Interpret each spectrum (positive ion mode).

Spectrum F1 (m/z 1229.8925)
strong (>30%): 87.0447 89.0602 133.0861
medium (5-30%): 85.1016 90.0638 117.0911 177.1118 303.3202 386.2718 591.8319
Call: Low-mass fragments fit 133.0861 C6H13O3+, 117.0911 C6H13O2+, 89.0602 C4H9O2+, 87.0447 C4H7O2+, 85.1016 C6H13+. tR 11.1 min.

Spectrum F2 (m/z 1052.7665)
strong (>30%): 89.0602 [C4H9O2+] 133.0861 [C6H13O3+]
medium (5-30%): 73.0653 [C4H9O+] 74.0969 85.1016 [C6H13+] 87.0444 [C4H7O2+] 117.0910 [C6H13O2+] 177.1117 [C8H17O4+] 634.3597 805.9110
Call: Tentatively CCCCCCCCCCCCCCCCOCCOCCOCCOCCOCCOCCOCCOCCOCCOCCOCCOCCOCCOCCOCCOCCOCCOCCO or a related isomer (C52H106O19, [M+NH4]+). Likely class: Organooxygen compounds. (p = 0.65). tR 11.2 min.
Candidates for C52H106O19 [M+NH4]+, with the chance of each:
  CCCCCCCCCCCCCCCCOCCOCCOCCOCCOCCOCCOCCOCCOCCOCCOCCOCCOCCOCCOCCOCCOCCOCCO: 65%
  not listed: 35%

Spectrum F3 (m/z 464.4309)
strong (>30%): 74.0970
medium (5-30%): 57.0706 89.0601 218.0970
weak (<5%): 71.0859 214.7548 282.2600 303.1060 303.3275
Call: Low-mass fragments fit 89.0601 C4H9O2+, 74.0970 C4H12N+. tR 11.4 min.

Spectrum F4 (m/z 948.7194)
strong (>30%): 89.0602 [C4H9O2+] 133.0862 [C6H13O3+]
medium (5-30%): 71.0862 [C5H11+] 73.0655 [C4H9O+] 85.1018 [C6H13+] 87.0446 [C4H7O2+] 97.1015 [C7H13+] 117.0912 [C6H13O2+] 177.1126 [C8H17O4+]
weak (<5%): 83.0860 [C6H11+]
Call: C48H102NO16+; most likely C48H98O16 as [M+NH4]+. No structure assigned. (p = 0.86). tR 11.8 min.
Candidates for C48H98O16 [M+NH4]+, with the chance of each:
  CCCCCCCCCCCCCCCCCCOCCOCCOCCOCCOCCOCCOCCOCCOCCOCCOCCOCCOCCOCCOCCO: 48%
  not listed: 52%

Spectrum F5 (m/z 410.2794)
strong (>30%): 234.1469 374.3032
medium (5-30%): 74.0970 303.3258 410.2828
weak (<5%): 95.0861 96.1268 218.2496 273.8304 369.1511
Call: Precursor loses HCl to 374.3032. Low-mass fragments fit 74.0970 C4H12N+. tR 10.8 min.

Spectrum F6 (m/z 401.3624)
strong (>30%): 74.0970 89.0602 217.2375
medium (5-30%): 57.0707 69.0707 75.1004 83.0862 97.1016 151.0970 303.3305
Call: The ion is C24H49O4+. Much of the strong signal is not assigned to this ion. tR 11.4 min.

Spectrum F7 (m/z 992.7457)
strong (>30%): 89.0602 [C4H9O2+]
medium (5-30%): 71.0862 [C5H11+] 73.0655 [C4H9O+] 85.1017 [C6H13+] 87.0446 [C4H7O2+] 117.0910 [C6H13O2+] 133.0861 [C6H13O3+] 177.1116 [C8H17O4+]
weak (<5%): 97.1015 111.1171 [C8H15+]
Call: C50H106NO17+; most likely C50H102O17 as [M+NH4]+. No structure assigned. (p = 0.89). tR 11.8 min.
Candidates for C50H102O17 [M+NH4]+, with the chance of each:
  CCCCCCCCCCCCCCCCCCOCCOCCOCCOCCOCCOCCOCCOCCOCCOCCOCCOCCOCCOCCOCCOCCO: 52%
  CC(C)CCCCCCCCCCCCCCCOCCOCCOCCOCCOCCOCCOCCOCCOCCOCCOCCOCCOCCOCCOCCOCCO: 4%
  not listed: 44%

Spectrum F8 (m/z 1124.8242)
strong (>30%): 89.0603 [C4H9O2+] 133.0860 [C6H13O3+]
medium (5-30%): 83.0860 [C6H11+] 85.1019 [C6H13+] 87.0447 [C4H7O2+] 97.1016 [C7H13+] 117.0910 [C6H13O2+] 177.1120 [C8H17O4+] 217.8806
weak (<5%): 303.3439
Call: Tentatively CCCCCCCCCCCCCCCCCCOCCOCCOCCOCCOCCOCCOCCOCCOCCOCCOCCOCCOCCOCCOCCOCCOCCOCCOCCO or a related isomer (C56H114O20, [M+NH4]+). (p = 0.50). tR 11.7 min.
Candidates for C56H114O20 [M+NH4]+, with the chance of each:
  CCCCCCCCCCCCCCCCCCOCCOCCOCCOCCOCCOCCOCCOCCOCCOCCOCCOCCOCCOCCOCCOCCOCCOCCOCCO: 41%
  not listed: 59%

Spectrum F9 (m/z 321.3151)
strong (>30%): 55.0550 [C4H7+] 57.0707 [C4H9+] 67.0549 [C5H7+] 69.0706 [C5H9+] 81.0705 [C6H9+] 83.0861 [C6H11+] 95.0861 [C7H11+] 97.1018 [C7H13+] 109.1016 [C8H13+] 321.3156 [C22H41O+ precursor]
Call: C22H41O+; most likely C22H42O2 as [M+H-H2O]+. No structure assigned. Likely class: Fatty Acyls. (p = 0.86). tR 11.7 min.

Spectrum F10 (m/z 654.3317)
strong (>30%): 74.0970 581.2429 [C29H43O8P2+ (C4H11N lost)]
medium (5-30%): 57.0705 [C4H9+] 83.0494 [C5H7O+] 147.1166 [C11H15+] 303.3337 337.0234 393.0855 525.1814 [C25H35O8P2+] 637.3035
Call: Best ion formula, uncertain: C33H54NO8P2+. A better scan would help confirm this. (p = 0.76). tR 10.8 min.

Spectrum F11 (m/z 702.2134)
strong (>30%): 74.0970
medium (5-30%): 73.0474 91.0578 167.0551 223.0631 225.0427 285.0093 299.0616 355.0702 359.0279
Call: Reads as siloxane background ion. (p = 0.95). tR 11.5 min.

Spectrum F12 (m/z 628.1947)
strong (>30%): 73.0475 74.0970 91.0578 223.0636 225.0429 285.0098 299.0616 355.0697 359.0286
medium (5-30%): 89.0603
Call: Reads as siloxane background ion. (p = 0.95). tR 11.1 min.

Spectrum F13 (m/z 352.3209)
strong (>30%): 67.0549 [C5H7+] 81.0705 [C6H9+] 95.0860 [C7H11+] 109.1015 [C8H13+] 335.2941
medium (5-30%): 57.0706 [C4H9+] 69.0705 [C5H9+] 71.0861 [C5H11+] 83.0861 [C6H11+] 123.1171 [C9H15+]
Call: Tentatively the lipid FA 22:3 (C22H38O2, [M+NH4]+). (p = 0.51). tR 10.7 min.

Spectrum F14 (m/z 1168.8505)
strong (>30%): 89.0603 [C4H9O2+] 133.0861 [C6H13O3+]
medium (5-30%): 83.0860 [C6H11+] 85.1018 [C6H13+] 87.0446 [C4H7O2+] 97.1017 [C7H13+] 117.0912 [C6H13O2+] 177.1124 [C8H17O4+]
weak (<5%): 111.1170 131.0711
Call: Tentatively CCCCCCCCCCCCCCCCCCOCCOCCOCCOCCOCCOCCOCCOCCOCCOCCOCCOCCOCCOCCOCCOCCOCCOCCOCCOCCO or a related isomer (C58H118O21, [M+NH4]+). (p = 0.53). tR 11.7 min.
Candidates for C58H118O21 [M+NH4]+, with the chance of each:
  CCCCCCCCCCCCCCCCCCOCCOCCOCCOCCOCCOCCOCCOCCOCCOCCOCCOCCOCCOCCOCCOCCOCCOCCOCCOCCO: 53%
  not listed: 47%

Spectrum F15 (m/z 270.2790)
strong (>30%): 270.2792 [C17H36NO+ precursor]
medium (5-30%): 57.0706 [C4H9+] 71.0861 [C5H11+] 88.0763 [C4H10NO+] 102.0915 [C5H12NO+]
weak (<5%): 69.0704 [C5H9+] 74.0606 [C3H8NO+] 116.1071 [C6H14NO+] 158.1539 [C9H20NO+] 243.1850
Call: Tentatively Heptadecanamide, CCCCCCCCCCCCCCCCC(N)=O or a related isomer (C17H35NO, [M+H]+). Likely class: Fatty Acyls. (p = 0.58). tR 11.0 min.
Candidates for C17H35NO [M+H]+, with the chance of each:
  Heptadecanamide, CCCCCCCCCCCCCCCCC(N)=O: 58%
  not listed: 42%

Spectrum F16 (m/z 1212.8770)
strong (>30%): 89.0603 [C4H9O2+] 133.0861 [C6H13O3+]
medium (5-30%): 85.1018 [C6H13+] 87.0447 [C4H7O2+] 97.1018 [C7H13+] 117.0914 [C6H13O2+] 177.1127 [C8H17O4+]
weak (<5%): 131.0705 [C6H11O3+] 549.2856 550.2886
Call: Tentatively CCCCCCCCCCCCCCCCCCOCCOCCOCCOCCOCCOCCOCCOCCOCCOCCOCCOCCOCCOCCOCCOCCOCCOCCOCCOCCOCCO or a related isomer (C60H122O22, [M+NH4]+). (p = 0.51). tR 11.7 min.
Candidates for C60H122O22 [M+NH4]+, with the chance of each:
  CCCCCCCCCCCCCCCCCCOCCOCCOCCOCCOCCOCCOCCOCCOCCOCCOCCOCCOCCOCCOCCOCCOCCOCCOCCOCCOCCO: 42%
  not listed: 58%

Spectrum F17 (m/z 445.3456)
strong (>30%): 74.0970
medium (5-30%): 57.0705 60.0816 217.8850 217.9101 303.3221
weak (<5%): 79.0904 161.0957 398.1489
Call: Formula candidates: C24H49N2O3S+ (34% of fragment height). Low-mass fragments fit 74.0970 C4H12N+. tR 11.1 min.

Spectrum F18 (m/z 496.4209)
strong (>30%): 89.0602 133.0860
medium (5-30%): 57.0705 [C4H9+] 71.0861 [C5H11+] 73.0654 [C4H9O+] 74.0970 85.1017 [C6H13+] 177.1122 283.1756 [C12H27O7+]
weak (<5%): 87.0445
Call: Tentatively 3,6,9,12,15,18-Hexaoxadotriacontan-1-ol, CCCCCCCCCCCCCCOCCOCCOCCOCCOCCOCCO or a related isomer (C26H54O7, [M+NH4]+). Likely class: Organooxygen compounds. (p = 0.58). tR 10.9 min.
Candidates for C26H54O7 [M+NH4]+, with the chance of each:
  3,6,9,12,15,18-Hexaoxadotriacontan-1-ol, CCCCCCCCCCCCCCOCCOCCOCCOCCOCCOCCO: 58%
  not listed: 42%

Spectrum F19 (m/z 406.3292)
strong (>30%): 74.0970 [C4H12N+]
medium (5-30%): 57.0706 [C4H9+] 217.2777 406.3300 [C23H45NNaO3+ precursor]
weak (<5%): 59.9896 303.3252
Call: Best ion formula, uncertain: C23H45NNaO3+. This ion alone may not settle the call. (p = 0.82). tR 10.6 min.

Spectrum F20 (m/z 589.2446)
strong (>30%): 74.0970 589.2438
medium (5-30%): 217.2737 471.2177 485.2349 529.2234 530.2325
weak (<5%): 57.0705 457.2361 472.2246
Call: Low-mass fragments fit 74.0970 C4H12N+, 57.0705 C4H9+. tR 11.0 min.

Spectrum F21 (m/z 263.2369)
strong (>30%): 67.0548 [C5H7+] 81.0704 [C6H9+] 95.0860 [C7H11+] 109.1014 [C8H13+] 123.1172 [C9H15+] 245.2263 [C18H29+ (H2O lost)] 263.2367 [C18H31O+ precursor]
medium (5-30%): 93.0705 [C7H9+] 107.0861 [C8H11+] 133.1010 [C10H13+]
Call: The ion is C18H31O+. Likely class: Fatty Acyls. (p = 1.00). tR 10.7 min.

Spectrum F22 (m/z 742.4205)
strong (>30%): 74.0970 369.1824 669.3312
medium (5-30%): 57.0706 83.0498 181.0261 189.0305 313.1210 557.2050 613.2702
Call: Low-mass fragments fit 83.0498 C5H7O+, 74.0970 C4H12N+. tR 10.8 min.

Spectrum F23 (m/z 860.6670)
strong (>30%): 89.0602 [C4H9O2+] 133.0861 [C6H13O3+]
medium (5-30%): 71.0862 [C5H11+] 73.0654 [C4H9O+] 74.0970 85.1017 [C6H13+] 87.0445 [C4H7O2+] 97.1018 [C7H13+] 117.0912 [C6H13O2+] 177.1119 [C8H17O4+]
Call: Tentatively CCCCCCCCCCCCCCCCCCOCCOCCOCCOCCOCCOCCOCCOCCOCCOCCOCCOCCOCCO or a related isomer (C44H90O14, [M+NH4]+). (p = 0.52). tR 11.8 min.
Candidates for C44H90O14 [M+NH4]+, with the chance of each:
  CCCCCCCCCCCCCCCCCCOCCOCCOCCOCCOCCOCCOCCOCCOCCOCCOCCOCCOCCO: 52%
  not listed: 48%

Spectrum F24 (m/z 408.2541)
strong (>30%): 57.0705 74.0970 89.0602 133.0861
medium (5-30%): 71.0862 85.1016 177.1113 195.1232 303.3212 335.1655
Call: Low-mass fragments fit 133.0861 C6H13O3+, 89.0602 C4H9O2+, 85.1016 C6H13+, 74.0970 C4H12N+, 71.0862 C5H11+, 57.0705 C4H9+. tR 10.9 min.

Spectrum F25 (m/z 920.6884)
strong (>30%): 89.0602 [C4H9O2+] 133.0862 [C6H13O3+]
medium (5-30%): 71.0862 [C5H11+] 73.0653 [C4H9O+] 74.0969 85.1017 [C6H13+] 87.0446 [C4H7O2+] 177.1123 [C8H17O4+] 217.2256 535.2726
Call: [M+NH4]+ of C46H94O16; probably CCCCCCCCCCCCCCCCOCCOCCOCCOCCOCCOCCOCCOCCOCCOCCOCCOCCOCCOCCOCCO or a near isomer. (p = 0.72). tR 11.2 min.
Candidates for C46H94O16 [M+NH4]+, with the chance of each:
  CCCCCCCCCCCCCCCCOCCOCCOCCOCCOCCOCCOCCOCCOCCOCCOCCOCCOCCOCCOCCO: 72%
  not listed: 28%

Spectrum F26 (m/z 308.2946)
strong (>30%): 67.0549 [C5H7+] 69.0705 [C5H9+] 81.0704 [C6H9+] 83.0861 [C6H11+] 95.0860 [C7H11+] 97.1016 [C7H13+] 109.1014 [C8H13+] 123.1170 [C9H15+] 273.2577 [C20H33+ (H2O + NH3 lost)] 291.2682 [C20H35O+ (NH3 lost)]
Call: C20H38NO+; most likely C20H37NO as [M+H]+. No structure assigned. (p = 0.75). tR 10.9 min.

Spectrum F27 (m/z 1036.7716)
strong (>30%): 89.0603 [C4H9O2+] 133.0861 [C6H13O3+]
medium (5-30%): 73.0653 [C4H9O+] 85.1018 [C6H13+] 87.0446 [C4H7O2+] 97.1016 [C7H13+] 117.0916 [C6H13O2+] 177.1122 [C8H17O4+]
weak (<5%): 83.0859 [C6H11+] 111.1173
Call: C52H110NO18+; most likely C52H106O18 as [M+NH4]+. No structure assigned. (p = 0.83). tR 11.7 min.
Candidates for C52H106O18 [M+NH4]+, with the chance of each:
  CCCCCCCCCCCCCCCCCCOCCOCCOCCOCCOCCOCCOCCOCCOCCOCCOCCOCCOCCOCCOCCOCCOCCO: 48%
  not listed: 52%

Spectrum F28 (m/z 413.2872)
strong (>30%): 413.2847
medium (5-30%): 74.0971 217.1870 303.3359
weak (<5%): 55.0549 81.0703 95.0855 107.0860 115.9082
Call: Low-mass fragments fit 107.0860 C8H11+, 95.0855 C7H11+, 81.0703 C6H9+. tR 10.8 min.

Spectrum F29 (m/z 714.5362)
strong (>30%): 74.0970
medium (5-30%): 57.0704 [C4H9+] 89.0600 [C4H9O2+] 283.2626 303.3295 541.1356 561.3950 623.3029
Call: The ion is C36H76NO12+. A better scan would help confirm this. (p = 0.96). tR 11.0 min.

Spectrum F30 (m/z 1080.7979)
strong (>30%): 89.0602 [C4H9O2+] 133.0862 [C6H13O3+]
medium (5-30%): 85.1016 [C6H13+] 87.0446 [C4H7O2+] 117.0912 [C6H13O2+] 177.1123 [C8H17O4+]
weak (<5%): 83.0860 [C6H11+] 97.1016 [C7H13+] 303.3112 303.3436
Call: C54H114NO19+; most likely C54H110O19 as [M+NH4]+. No structure assigned. Likely class: Organooxygen compounds. (p = 0.88). tR 11.7 min.
Candidates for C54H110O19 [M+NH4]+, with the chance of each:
  CCCCCCCCCCCCCCCCCCOCCOCCOCCOCCOCCOCCOCCOCCOCCOCCOCCOCCOCCOCCOCCOCCOCCOCCO: 48%
  not listed: 52%

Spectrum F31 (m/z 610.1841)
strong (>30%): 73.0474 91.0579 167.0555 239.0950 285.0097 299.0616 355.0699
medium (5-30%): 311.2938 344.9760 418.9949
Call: Reads as siloxane background ion. (p = 0.95). tR 11.4 min.

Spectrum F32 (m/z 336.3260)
strong (>30%): 55.0549 [C4H7+] 67.0549 [C5H7+] 69.0705 [C5H9+] 81.0704 [C6H9+] 83.0861 [C6H11+] 95.0860 [C7H11+] 97.1016 [C7H13+] 109.1015 [C8H13+] 319.2994 [C22H39O+ (NH3 lost)]
medium (5-30%): 121.1014 [C9H13+]
Call: Tentatively the lipid FA 22:2 amide (C22H41NO, [M+H]+). (p = 0.61). tR 11.6 min.

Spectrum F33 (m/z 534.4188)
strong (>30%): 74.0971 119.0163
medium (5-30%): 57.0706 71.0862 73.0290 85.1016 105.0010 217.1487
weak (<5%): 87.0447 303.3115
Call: Formula candidates: C29H60NO5S+ (73% of fragment height). Low-mass fragments fit 85.1016 C6H13+, 74.0971 C4H12N+, 73.0290 C3H5O2+, 71.0862 C5H11+. tR 11.6 min.

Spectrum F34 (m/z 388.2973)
strong (>30%): 57.0706 [C4H9+] 67.0549 [C5H7+] 69.0705 [C5H9+] 81.0704 [C6H9+] 83.0860 [C6H11+] 95.0860 [C7H11+] 109.1015 [C8H13+] 149.1328 [C11H17+] 335.2942
medium (5-30%): 121.1010 [C9H13+]
Call: Best ion formula, uncertain: C22H43ClNO2+. (p = 0.56). tR 10.8 min.

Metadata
Source given for the study: environmental samples
Mass spectrometer: Q Exactive HF
Study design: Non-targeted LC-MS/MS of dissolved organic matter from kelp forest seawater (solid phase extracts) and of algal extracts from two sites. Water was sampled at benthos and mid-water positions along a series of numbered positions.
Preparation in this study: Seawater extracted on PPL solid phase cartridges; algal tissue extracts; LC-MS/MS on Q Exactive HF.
Water position: Benthos
Extract: PPL solid phase extraction
Material: seawater dissolved organic matter
Setting: kelp forest site 2
Study: Non-targeted Metabolomics from Kelp Forest Dissolved Organic Matter
Tags: Dissolved Organic Matter, DOM, Metabolomics, Kelp, Algae
MassIVE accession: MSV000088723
